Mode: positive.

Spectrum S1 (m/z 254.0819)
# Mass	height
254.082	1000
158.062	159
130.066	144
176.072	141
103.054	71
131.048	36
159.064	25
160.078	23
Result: Low-mass fragments fit 130.066 C9H8N+, 103.054 C8H7+. Commonly read as 130.066 (indole methylene), though other structures fit. tR 1.2 min.

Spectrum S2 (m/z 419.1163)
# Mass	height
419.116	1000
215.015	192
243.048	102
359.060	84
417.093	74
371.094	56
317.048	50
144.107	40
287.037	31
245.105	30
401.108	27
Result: Ion formula C15H24NaO12+; adduct and structure open. Another ion of the same compound would help confirm this. tR 1.1 min.

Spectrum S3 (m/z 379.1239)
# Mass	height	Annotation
129.019	1000	C5H5O4+
139.002	811
127.041	439
111.006	278
85.029	273	C4H5O2+
109.029	258	C6H5O2+
157.013	249	C6H5O5+
147.029	133	C5H7O5+
97.029	108	C5H5O2+
99.045	97	C5H7O2+
81.037	82
128.045	79
145.055	74
165.052	68
Result: Best ion formula, uncertain: C15H23O11+. Estimated probability 0.69. tR 1.4 min.

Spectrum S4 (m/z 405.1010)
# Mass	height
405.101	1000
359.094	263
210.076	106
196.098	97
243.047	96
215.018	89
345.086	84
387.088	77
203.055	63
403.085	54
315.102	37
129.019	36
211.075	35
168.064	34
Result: Mass differences fit C6H10O5 to 243.047. Low-mass fragments fit 129.019 C5H5O4+. tR 0.6 min.

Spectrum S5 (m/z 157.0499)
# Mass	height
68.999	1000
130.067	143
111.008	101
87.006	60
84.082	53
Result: Best ion formula, uncertain: C7H9O4+. tR 0.8 min.

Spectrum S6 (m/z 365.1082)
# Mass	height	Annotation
139.002	1000
157.050	825	C7H9O4+
129.018	367	C5H5O4+
157.014	340	C6H5O5+
111.007	235
115.039	204	C5H7O3+
185.043	195
133.050	181	C5H9O4+
127.039	126	C6H7O3+
109.029	111	C6H5O2+
140.006	69
145.047	53
147.029	51	C5H7O5+
97.028	49	C5H5O2+
Result: Best ion formula, uncertain: C14H21O11+. Estimated probability 0.84. tR 0.7 min.

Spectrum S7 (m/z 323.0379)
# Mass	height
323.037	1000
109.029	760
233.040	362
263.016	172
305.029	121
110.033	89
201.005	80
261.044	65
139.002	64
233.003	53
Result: Mass differences fit C2H4O2 to 263.016. Low-mass fragments fit 109.029 C6H5O2+. tR 1.6 min.

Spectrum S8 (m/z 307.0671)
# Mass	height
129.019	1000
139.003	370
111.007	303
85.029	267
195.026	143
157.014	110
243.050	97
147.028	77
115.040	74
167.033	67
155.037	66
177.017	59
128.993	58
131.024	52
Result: Low-mass fragments fit 111.007 C5H3O3+, 85.029 C4H5O2+. tR 0.7 min.

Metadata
Source given for the study: food metagenome
Instrument: maXis
Preparation in this study: Food samples extracted following Global FoodOmics protocol; analysed by untargeted LC-MS/MS on a maXis qTOF instrument; injection volume and dilution vary.
Study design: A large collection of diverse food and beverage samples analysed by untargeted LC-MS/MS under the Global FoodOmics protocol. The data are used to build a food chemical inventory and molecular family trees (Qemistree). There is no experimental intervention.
Material: dried lemon
Method: dilution 1x
Title: GFOP - subsets - Qemistree
